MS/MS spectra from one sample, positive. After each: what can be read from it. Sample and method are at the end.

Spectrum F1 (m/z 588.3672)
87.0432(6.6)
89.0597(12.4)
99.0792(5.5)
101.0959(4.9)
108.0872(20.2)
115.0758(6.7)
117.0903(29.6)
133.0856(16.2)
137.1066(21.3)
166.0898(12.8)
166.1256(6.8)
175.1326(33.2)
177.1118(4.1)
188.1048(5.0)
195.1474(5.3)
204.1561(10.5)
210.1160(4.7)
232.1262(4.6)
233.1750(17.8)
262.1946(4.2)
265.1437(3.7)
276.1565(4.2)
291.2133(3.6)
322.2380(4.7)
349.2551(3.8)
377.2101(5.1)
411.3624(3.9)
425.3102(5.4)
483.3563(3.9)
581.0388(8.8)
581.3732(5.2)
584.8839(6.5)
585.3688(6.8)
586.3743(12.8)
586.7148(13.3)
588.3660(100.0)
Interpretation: By mass alone: 137.1066 C8H13N2+, 133.0856 C6H13O3+, 115.0758 C6H11O2+, 101.0959 C6H13O+, 89.0597 C4H9O2+, 87.0432 C4H7O2+. No confident formula. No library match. tR 435 s.

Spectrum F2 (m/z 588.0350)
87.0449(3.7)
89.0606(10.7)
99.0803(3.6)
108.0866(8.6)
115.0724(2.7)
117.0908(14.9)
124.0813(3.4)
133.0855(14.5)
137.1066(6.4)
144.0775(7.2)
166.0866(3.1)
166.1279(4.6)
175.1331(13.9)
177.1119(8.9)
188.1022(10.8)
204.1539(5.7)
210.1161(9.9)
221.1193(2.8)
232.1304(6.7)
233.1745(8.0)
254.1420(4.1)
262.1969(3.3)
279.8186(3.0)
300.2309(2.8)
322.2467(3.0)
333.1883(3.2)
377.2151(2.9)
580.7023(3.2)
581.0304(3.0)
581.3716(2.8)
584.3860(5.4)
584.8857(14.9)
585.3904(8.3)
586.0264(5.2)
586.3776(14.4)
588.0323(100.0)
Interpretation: By mass alone: 166.0866 C9H12NO2+, 137.1066 C8H13N2+, 133.0855 C6H13O3+, 117.0908 C6H13O2+, 99.0803 C6H11O+. No confident formula. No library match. tR 434 s.

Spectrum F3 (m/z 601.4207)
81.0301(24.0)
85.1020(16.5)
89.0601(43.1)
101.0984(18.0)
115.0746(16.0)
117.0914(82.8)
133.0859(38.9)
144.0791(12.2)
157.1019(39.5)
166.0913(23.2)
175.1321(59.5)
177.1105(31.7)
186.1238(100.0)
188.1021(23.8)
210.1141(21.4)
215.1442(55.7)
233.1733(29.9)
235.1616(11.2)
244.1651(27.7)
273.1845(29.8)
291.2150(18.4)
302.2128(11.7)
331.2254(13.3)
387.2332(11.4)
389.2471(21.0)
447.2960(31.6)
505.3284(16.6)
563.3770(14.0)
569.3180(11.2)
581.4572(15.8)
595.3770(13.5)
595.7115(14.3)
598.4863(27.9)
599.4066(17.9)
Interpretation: By mass alone: 133.0859 C6H13O3+, 117.0914 C6H13O2+, 89.0601 C4H9O2+. No confident formula. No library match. tR 435 s.

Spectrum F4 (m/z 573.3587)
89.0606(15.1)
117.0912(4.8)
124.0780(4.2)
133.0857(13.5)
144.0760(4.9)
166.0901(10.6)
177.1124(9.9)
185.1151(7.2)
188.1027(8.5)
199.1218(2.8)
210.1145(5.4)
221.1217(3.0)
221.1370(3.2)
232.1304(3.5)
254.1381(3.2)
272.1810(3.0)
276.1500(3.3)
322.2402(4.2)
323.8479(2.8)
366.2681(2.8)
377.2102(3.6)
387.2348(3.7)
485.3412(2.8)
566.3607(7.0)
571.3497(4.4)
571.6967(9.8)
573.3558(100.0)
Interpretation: By mass alone: 144.0760 C5H10N3O2+, 133.0857 C6H13O3+, 117.0912 C6H13O2+. No confident formula. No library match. tR 435 s.

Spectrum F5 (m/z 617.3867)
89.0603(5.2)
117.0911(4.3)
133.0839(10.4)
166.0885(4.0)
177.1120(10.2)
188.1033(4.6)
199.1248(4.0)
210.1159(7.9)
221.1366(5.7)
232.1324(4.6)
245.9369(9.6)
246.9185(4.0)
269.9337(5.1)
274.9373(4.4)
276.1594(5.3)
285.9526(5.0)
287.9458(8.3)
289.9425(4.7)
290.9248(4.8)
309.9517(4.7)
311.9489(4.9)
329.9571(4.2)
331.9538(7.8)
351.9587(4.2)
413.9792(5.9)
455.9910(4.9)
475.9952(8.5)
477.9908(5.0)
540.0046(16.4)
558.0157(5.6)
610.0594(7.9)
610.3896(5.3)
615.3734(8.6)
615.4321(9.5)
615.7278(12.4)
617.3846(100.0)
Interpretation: Tentative composition C30H58NaO11+. This spectrum alone may not be enough to confirm it. tR 432 s.

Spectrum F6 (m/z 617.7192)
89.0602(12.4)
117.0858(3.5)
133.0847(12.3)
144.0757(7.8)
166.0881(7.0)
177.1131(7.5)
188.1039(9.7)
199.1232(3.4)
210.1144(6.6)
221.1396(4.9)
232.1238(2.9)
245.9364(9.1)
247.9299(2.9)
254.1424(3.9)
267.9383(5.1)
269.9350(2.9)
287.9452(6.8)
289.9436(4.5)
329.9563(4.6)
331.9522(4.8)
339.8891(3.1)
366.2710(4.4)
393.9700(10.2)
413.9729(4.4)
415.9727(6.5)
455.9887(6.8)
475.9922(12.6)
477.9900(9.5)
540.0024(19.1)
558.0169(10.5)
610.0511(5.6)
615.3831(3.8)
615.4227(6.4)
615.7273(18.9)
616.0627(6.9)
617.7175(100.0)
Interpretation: Likely inorganic or metal-containing ion. A better scan would help confirm this. Estimated probability 0.78. tR 433 s.

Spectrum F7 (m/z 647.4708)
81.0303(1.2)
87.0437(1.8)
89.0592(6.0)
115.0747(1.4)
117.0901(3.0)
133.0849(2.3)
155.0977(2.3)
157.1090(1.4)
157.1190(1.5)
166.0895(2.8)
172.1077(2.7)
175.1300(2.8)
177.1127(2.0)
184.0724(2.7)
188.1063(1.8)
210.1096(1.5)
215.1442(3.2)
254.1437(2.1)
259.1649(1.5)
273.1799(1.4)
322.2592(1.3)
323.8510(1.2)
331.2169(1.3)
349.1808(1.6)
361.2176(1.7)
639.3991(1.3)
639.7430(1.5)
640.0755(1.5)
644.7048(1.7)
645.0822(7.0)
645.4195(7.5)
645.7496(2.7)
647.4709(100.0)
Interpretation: By mass alone: 172.1077 C7H14N3O2+, 89.0592 C4H9O2+, 87.0437 C4H7O2+. No confident formula. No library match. tR 432 s.

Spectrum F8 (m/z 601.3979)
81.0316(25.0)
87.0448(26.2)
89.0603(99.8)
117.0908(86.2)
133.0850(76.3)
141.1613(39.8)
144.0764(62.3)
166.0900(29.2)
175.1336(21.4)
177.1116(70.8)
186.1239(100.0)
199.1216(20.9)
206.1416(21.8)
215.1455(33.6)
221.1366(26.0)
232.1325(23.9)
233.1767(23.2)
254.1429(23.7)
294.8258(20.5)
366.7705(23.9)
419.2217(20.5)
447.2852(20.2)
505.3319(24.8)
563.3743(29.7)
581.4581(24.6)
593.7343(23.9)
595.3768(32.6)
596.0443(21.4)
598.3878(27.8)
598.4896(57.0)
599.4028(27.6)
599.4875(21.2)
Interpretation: By mass alone: 144.0764 C5H10N3O2+, 117.0908 C6H13O2+. No confident formula. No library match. tR 433 s.

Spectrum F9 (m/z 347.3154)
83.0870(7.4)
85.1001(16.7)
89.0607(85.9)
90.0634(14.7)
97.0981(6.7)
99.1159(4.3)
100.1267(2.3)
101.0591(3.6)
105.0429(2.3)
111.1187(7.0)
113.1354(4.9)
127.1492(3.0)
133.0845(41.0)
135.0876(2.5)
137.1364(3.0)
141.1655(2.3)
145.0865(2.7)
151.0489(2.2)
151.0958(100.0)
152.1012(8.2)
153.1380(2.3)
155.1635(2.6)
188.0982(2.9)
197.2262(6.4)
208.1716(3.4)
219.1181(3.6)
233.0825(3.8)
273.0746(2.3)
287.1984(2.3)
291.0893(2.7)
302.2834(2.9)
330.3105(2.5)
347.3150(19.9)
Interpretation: The ion is C20H43O4+. A better scan would help confirm this. tR 430 s.

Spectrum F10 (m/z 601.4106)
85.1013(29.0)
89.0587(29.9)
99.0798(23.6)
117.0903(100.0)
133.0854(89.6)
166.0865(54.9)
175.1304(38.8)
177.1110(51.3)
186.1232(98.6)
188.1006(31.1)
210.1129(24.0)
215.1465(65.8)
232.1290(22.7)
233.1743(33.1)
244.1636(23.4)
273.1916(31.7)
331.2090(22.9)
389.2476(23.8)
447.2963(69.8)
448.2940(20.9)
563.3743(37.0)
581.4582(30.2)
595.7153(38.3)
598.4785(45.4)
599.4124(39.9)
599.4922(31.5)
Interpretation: By mass alone: 166.0865 C9H12NO2+, 133.0854 C6H13O3+, 85.1013 C6H13+. No confident formula. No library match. tR 434 s.

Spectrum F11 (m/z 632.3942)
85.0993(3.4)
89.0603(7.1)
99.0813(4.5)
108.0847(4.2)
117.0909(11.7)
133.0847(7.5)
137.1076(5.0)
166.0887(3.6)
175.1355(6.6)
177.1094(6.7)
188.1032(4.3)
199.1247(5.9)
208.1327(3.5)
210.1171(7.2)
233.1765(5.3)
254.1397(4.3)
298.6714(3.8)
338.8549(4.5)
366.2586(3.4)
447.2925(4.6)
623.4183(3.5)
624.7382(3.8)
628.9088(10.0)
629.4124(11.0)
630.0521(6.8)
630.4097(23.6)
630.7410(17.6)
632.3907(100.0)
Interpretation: By mass alone: 137.1076 C8H13N2+, 117.0909 C6H13O2+. No confident formula. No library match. tR 432 s.

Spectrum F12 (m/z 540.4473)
89.0596(22.1)
133.0856(18.7)
134.0880(2.6)
177.1100(16.8)
221.1417(3.2)
241.2513(2.3)
285.2780(6.0) = C18H37O2+
286.2805(2.3)
327.2009(15.0) = C14H31O8+
329.3063(5.4)
435.3651(2.7)
479.3965(2.1)
523.4200(100.0) = C28H59O8+ loss of NH3
524.4247(34.7)
525.4293(7.4)
537.3462(3.4)
538.4025(2.1)
540.4465(76.9) = precursor
Interpretation: Tentatively CCCCCCCCCCCCCCOCCOCCOCCOCCOCCOCCOCCO or a related isomer (C28H58O8, [M+NH4]+). Estimated probability 0.64. tR 425 s.
Structure candidates for C28H58O8 [M+NH4]+, most likely first: CCCCCCCCCCCCCCOCCOCCOCCOCCOCCOCCOCCO: 64%; none of these: 36%

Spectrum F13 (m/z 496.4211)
85.1025(2.6)
89.0598(23.2)
95.0862(2.5)
124.9996(2.5)
133.0860(15.6)
147.1008(2.2)
177.1110(15.4)
195.1140(2.4)
197.2271(4.5)
221.1372(4.6)
251.1495(2.2)
265.1704(2.3)
283.1745(15.1) = C12H27O7+
284.1821(2.8)
285.2785(8.2)
286.2780(2.6)
329.3097(3.7)
435.3719(3.6)
436.3628(2.5)
437.3523(2.3)
476.3287(2.1)
479.3933(100.0) = C26H55O7+ loss of NH3
480.3981(34.2)
481.4018(6.3)
493.3259(7.8)
494.3295(5.4)
496.4218(30.4) = precursor
Interpretation: Tentatively 3,6,9,12,15,18-Hexaoxadotriacontan-1-ol, CCCCCCCCCCCCCCOCCOCCOCCOCCOCCOCCO or a related isomer (C26H54O7, [M+NH4]+). Class: Organooxygen compounds. Estimated probability 0.66. tR 427 s.
Structure candidates for C26H54O7 [M+NH4]+, most likely first: 3,6,9,12,15,18-Hexaoxadotriacontan-1-ol, CCCCCCCCCCCCCCOCCOCCOCCOCCOCCOCCO: 66%; none of these: 34%

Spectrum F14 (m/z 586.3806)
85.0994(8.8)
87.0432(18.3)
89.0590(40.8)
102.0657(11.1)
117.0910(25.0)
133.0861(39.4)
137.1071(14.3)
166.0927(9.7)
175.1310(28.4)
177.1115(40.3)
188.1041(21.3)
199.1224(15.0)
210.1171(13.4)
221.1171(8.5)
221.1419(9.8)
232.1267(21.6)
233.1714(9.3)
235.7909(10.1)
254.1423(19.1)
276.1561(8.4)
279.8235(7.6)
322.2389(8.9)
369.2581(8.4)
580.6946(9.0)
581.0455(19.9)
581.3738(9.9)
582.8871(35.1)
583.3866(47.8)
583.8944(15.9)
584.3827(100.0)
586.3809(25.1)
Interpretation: Tentative composition C27H56NO12+. This spectrum alone may not be enough to confirm it. tR 434 s.

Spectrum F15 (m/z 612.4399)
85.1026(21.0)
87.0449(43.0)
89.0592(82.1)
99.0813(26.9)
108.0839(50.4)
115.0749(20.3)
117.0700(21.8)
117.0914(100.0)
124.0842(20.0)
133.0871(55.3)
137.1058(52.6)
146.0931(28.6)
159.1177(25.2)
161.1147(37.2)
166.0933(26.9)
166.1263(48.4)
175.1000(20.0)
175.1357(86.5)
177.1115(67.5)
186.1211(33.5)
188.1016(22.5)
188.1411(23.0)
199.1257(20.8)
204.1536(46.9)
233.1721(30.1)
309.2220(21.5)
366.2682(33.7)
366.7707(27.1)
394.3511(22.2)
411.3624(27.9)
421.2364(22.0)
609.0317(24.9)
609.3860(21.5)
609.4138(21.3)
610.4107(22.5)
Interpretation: By mass alone: 117.0914 C6H13O2+, 117.0700 C9H9+, 89.0592 C4H9O2+. No confident formula. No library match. tR 433 s.

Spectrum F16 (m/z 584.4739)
83.0841(1.7)
85.1018(2.6) = C6H13+
87.0441(1.9)
89.0598(21.1) = C4H9O2+
99.0808(1.5)
103.0757(1.6)
108.0874(3.9)
115.0744(2.8) = C6H11O2+
117.0902(5.6) = C6H13O2+
133.0867(21.2)
137.1070(3.3)
157.1168(1.9)
166.1249(2.3)
175.1311(6.9)
177.1123(13.0) = C8H17O4+
197.2239(1.8)
215.1474(2.0)
221.1401(2.0)
241.2471(1.5)
244.1635(2.5)
285.2763(7.4)
291.2168(1.4)
327.1997(2.2) = C14H31O8+
329.3025(2.9)
371.2266(6.2) = C16H35O9+
435.3658(1.5)
523.4250(6.4)
524.4219(3.2)
567.4453(51.6) = C30H63O9+ loss of NH3
568.4532(17.4)
569.4592(3.9)
581.3787(2.7)
581.4219(2.5)
582.3903(3.5)
582.4336(2.5)
584.4740(100.0) = precursor
Interpretation: Tentatively CCCCCCCCCCCCCCOCCOCCOCCOCCOCCOCCOCCOCCO or a related isomer (C30H62O9, [M+NH4]+). A better scan would help confirm this. Estimated probability 0.62. tR 425 s.
Structure candidates for C30H62O9 [M+NH4]+, most likely first: CCCCCCCCCCCCCCOCCOCCOCCOCCOCCOCCOCCOCCO: 62%; none of these: 38%
